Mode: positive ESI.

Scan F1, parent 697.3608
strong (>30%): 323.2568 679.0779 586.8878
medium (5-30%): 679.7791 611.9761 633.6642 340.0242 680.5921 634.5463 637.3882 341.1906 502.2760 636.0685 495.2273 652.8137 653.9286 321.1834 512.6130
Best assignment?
Tentative composition C32H57O16+. Some main peaks are unassigned, so the spectrum may be mixed. Retention time: 16 s.

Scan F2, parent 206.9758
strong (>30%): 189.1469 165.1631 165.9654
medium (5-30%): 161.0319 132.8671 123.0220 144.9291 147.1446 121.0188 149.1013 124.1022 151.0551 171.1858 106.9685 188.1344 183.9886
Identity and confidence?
No annotation. Retention time: 102 s.

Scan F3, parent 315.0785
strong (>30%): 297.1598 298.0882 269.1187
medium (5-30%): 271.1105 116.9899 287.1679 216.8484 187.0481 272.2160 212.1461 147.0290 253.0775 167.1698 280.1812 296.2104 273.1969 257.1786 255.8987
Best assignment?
The ion is C10H16N2NaO8+. This ion alone may not settle the call. Some main peaks are unassigned, so the spectrum may be mixed. Retention time: 163 s.

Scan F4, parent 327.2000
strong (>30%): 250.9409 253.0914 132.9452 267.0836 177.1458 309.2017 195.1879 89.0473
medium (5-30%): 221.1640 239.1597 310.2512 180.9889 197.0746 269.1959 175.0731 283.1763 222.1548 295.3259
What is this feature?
Tentative composition C14H31O8+. A better scan would help confirm this. Some main peaks are unassigned, so the spectrum may be mixed. Retention time: 239 s.

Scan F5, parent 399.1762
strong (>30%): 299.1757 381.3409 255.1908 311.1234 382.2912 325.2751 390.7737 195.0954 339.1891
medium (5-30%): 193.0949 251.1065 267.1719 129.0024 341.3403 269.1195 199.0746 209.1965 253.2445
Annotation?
Tentative composition C21H28NaO6+. Retention time: 297 s.

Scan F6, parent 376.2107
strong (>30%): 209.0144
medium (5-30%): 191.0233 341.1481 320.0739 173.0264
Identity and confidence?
The ion is C21H30NO5+. A better scan would help confirm this. Some main peaks are unassigned, so the spectrum may be mixed. Retention time: 385 s.

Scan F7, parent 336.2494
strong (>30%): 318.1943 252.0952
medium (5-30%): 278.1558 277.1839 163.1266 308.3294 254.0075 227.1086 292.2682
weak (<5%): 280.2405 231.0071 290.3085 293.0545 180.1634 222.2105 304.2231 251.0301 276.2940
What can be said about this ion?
Tentative composition C18H35NNaO3+. Retention time: 390 s.

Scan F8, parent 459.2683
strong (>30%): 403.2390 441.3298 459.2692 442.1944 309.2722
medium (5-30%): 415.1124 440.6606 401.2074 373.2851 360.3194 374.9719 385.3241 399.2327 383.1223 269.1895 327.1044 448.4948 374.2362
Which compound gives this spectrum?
Tentative composition C22H39N2O8+. This ion alone may not settle the call. Some main peaks are unassigned, so the spectrum may be mixed. Retention time: 417 s.

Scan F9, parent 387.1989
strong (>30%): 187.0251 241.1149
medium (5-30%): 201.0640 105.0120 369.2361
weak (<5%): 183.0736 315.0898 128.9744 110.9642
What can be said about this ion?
The ion is C19H31O8+. A better scan would help confirm this. Retention time: 443 s.

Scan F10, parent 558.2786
strong (>30%): 323.1380 [C19H19N2O3+] 541.2526 [C29H37N2O8+ (loss of NH3)] 129.0543 [C6H9O3+]
medium (5-30%): 201.1117 [C10H17O4+] 111.0437 [C6H7O2+] 269.0914 [C15H13N2O3+] 132.0441 [C8H6NO+] 171.1376 [C10H19O2+] 341.1487 [C19H21N2O4+] 183.1012 [C10H15O3+] 150.0546 [C8H8NO2+] 147.0650 [C6H11O4+] 182.1899 [C12H24N+] 451.1848 395.1948 [C23H27N2O4+ (loss of C6H13NO4)] 110.0961 [C7H12N+] 101.0592 [C5H9O2+] 182.1648 [C10H20N3+]
What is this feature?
Likely formula C29H36N2O8 ([M+NH4]+, ion C29H40N3O8+). (p = 0.80). Retention time: 490 s.

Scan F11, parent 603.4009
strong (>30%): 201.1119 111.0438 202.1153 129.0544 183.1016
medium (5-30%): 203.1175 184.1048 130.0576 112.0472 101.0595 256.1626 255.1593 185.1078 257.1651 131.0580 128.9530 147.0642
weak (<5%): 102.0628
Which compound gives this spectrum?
By mass alone: 129.0544 C6H9O3+, 111.0438 C6H7O2+, 101.0595 C5H9O2+. Retention time: 543 s.

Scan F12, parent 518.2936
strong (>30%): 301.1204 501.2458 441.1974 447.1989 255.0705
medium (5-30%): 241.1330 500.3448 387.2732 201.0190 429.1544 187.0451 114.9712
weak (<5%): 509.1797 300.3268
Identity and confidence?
Tentative composition C25H44NO10+. A better scan would help confirm this. Some main peaks are unassigned, so the spectrum may be mixed. Retention time: 636 s.

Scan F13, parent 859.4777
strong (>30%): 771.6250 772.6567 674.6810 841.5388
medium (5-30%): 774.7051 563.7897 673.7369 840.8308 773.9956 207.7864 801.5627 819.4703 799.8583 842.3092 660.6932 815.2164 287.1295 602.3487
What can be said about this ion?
Tentative composition C42H71N2O16+. This ion alone may not settle the call. Some main peaks are unassigned, so the spectrum may be mixed. Retention time: 651 s.

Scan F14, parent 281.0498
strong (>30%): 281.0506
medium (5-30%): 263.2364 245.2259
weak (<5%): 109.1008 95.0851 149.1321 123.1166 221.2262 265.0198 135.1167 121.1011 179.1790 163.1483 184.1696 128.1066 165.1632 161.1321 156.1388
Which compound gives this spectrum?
Unassigned. Retention time: 739 s.

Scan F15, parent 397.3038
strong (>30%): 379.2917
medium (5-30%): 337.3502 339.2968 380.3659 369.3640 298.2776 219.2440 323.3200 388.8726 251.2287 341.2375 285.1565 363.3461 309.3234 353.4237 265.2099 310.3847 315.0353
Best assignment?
Tentative composition C22H41N2O4+. Retention time: 899 s.

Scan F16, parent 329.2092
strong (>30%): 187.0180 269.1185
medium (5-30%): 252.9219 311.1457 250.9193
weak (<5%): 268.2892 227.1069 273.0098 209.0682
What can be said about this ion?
The ion is C21H29O3+. A better scan would help confirm this. Some main peaks are unassigned, so the spectrum may be mixed. Retention time: 1004 s.

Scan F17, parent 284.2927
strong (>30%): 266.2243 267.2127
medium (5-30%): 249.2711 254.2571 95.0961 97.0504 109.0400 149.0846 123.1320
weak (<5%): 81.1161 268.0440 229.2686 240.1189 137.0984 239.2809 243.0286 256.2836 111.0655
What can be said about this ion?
Tentative composition C18H38NO+. Some main peaks are unassigned, so the spectrum may be mixed. Retention time: 1227 s.

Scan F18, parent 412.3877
strong (>30%): 352.3684 [C22H46N3+ (loss of C2H4O2)]
medium (5-30%): 394.3844 395.3502 217.0282 218.0085 327.2219 301.1420
weak (<5%): 353.4164 309.2421 366.9865
Which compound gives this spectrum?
Tentative composition C24H50N3O2+. (p = 0.55). Retention time: 1464 s.

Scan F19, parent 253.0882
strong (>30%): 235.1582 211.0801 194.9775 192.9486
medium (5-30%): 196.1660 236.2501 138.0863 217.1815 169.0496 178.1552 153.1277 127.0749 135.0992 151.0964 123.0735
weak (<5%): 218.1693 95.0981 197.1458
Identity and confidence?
By mass alone: 151.0964 C6H15O4+, 127.0749 C7H11O2+. Retention time: 1572 s.

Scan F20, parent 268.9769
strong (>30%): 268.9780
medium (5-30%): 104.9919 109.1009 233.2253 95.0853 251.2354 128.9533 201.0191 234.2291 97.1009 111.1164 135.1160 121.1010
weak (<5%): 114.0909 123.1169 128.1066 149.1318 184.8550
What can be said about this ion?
Unknown. Retention time: 1862 s.

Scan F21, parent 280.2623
strong (>30%): 280.2629 [C18H34NO+ (precursor)] 263.2364 [C18H31O+ (loss of NH3)] 245.2258 [C18H29+ (loss of H2O + NH3)]
medium (5-30%): 95.0851 [C7H11+ (loss of C11H23NO)] 109.1009 [C8H13+ (loss of C10H21NO)] 123.1165 [C9H15+ (loss of C9H19NO)] 149.1322 [C11H17+ (loss of C7H17NO)] 121.1009 [C9H13+ (loss of C9H21NO)] 135.1166 [C10H15+ (loss of C8H19NO)] 151.1480 [C11H19+ (loss of C7H15NO)] 163.1480 [C12H19+ (loss of C6H15NO)] 114.0911 [C6H12NO+ (loss of C12H22)] 97.1008 [C7H13+ (loss of C11H21NO)] 165.1635 [C12H21+ (loss of C6H13NO)] 179.1790 [C13H23+ (loss of C5H11NO)] 147.1167 [C11H15+ (loss of C7H19NO)] 128.1068 [C7H14NO+ (loss of C11H20)] 161.1321
Which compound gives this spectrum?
Likely formula C18H33NO ([M+H]+, ion C18H34NO+). Likely class: Fatty Acyls. (p = 0.88). Retention time: 1940 s.

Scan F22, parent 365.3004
strong (>30%): 347.2912 [C21H40NaO2+ (loss of H2O)]
medium (5-30%): 348.3410 305.2763 109.0985 137.1340 307.3114 282.9898 330.3859 277.2312 225.2250 349.3385 293.1634 165.0712 263.2793 126.0798 333.3080 95.0390 247.1872
Identity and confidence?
Tentative composition C21H42NaO3+. (p = 0.66). Retention time: 2422 s.
Chance of each structure for C21H42O3 [M+Na]+: Propylene glycol monostearate, CCCCCCCCCCCCCCCCCC(=O)OCC(C)O (10%) | methyl 14-hydroxyicosanoate, CCCCCCC(O)CCCCCCCCCCCCC(=O)OC (3%) | none of these (87%)

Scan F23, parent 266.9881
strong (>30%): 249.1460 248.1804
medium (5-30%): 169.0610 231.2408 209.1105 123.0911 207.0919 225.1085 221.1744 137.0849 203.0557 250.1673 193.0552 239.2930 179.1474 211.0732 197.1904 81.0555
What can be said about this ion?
Likely inorganic or metal-containing ion. A better scan would help confirm this. (p = 0.78). Retention time: 2527 s.

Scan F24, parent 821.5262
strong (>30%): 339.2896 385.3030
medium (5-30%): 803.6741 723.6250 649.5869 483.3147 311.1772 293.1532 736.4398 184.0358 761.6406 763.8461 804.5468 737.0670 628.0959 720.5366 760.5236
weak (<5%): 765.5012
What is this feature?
Tentative composition C46H78O10P+. A better scan would help confirm this. Retention time: 2543 s.

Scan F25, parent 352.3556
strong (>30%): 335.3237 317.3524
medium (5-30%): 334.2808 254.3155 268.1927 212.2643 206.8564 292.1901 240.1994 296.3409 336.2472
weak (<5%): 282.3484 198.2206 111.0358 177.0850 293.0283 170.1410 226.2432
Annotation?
The ion is C23H46NO+. A better scan would help confirm this. Some main peaks are unassigned, so the spectrum may be mixed. Retention time: 2570 s.

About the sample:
Source: Homo sapiens
Acquired on: LTQ Orbitrap Velos
Sample: method: lipidomics, positive mode; treatment: MERS-CoV delta16 mutant infection; material: Calu-3 2B4 cells; time: 3 hours
Title: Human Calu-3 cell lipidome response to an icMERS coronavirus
